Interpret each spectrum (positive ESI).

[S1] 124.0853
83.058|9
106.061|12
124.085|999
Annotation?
Ion formula C4H11N3Na+; adduct and structure open. This scan alone may not settle the call. Elutes at 782 s.

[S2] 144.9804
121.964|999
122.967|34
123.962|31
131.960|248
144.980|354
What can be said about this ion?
Reads as inorganic or metal-containing ion. Elutes at 765 s.

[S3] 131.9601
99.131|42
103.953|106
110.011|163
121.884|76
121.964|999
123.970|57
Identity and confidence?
Reads as inorganic or metal-containing ion. This scan alone may not settle the call. Elutes at 770 s.

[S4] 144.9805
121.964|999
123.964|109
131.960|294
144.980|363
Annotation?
Reads as inorganic or metal-containing ion. This scan alone may not settle the call. Elutes at 767 s.

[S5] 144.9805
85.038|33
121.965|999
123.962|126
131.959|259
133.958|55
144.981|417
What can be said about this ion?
Reads as inorganic or metal-containing ion. This scan alone may not settle the call. Elutes at 764 s.

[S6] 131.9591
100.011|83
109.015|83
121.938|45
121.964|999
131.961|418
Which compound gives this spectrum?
Reads as inorganic or metal-containing ion. This scan alone may not settle the call. Elutes at 778 s.

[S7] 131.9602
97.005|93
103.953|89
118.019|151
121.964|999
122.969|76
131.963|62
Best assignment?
Reads as inorganic or metal-containing ion. This scan alone may not settle the call. Elutes at 775 s.

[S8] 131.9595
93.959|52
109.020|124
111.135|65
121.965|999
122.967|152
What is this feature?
Reads as inorganic or metal-containing ion. This scan alone may not settle the call. Elutes at 771 s.

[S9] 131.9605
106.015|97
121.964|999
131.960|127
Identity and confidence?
Reads as inorganic or metal-containing ion. This scan alone may not settle the call. Elutes at 776 s.

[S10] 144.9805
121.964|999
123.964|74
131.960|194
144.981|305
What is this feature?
Reads as inorganic or metal-containing ion. Elutes at 761 s.

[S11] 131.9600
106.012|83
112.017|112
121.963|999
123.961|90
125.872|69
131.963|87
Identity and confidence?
Reads as inorganic or metal-containing ion. This scan alone may not settle the call. Elutes at 779 s.

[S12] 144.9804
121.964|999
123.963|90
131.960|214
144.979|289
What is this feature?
Reads as inorganic or metal-containing ion. Elutes at 779 s.

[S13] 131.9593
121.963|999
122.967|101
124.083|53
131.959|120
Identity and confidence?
Reads as inorganic or metal-containing ion. This scan alone may not settle the call. Elutes at 769 s.

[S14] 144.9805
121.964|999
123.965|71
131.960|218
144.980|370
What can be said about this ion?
Reads as inorganic or metal-containing ion. This scan alone may not settle the call. Elutes at 781 s.

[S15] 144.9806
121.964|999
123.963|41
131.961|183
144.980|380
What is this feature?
Reads as inorganic or metal-containing ion. This scan alone may not settle the call. Elutes at 780 s.

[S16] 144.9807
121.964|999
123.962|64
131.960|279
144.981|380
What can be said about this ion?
Reads as inorganic or metal-containing ion. This scan alone may not settle the call. Elutes at 776 s.

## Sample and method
Source: Citrus sinensis
Mass spectrometer: maXis 4G
This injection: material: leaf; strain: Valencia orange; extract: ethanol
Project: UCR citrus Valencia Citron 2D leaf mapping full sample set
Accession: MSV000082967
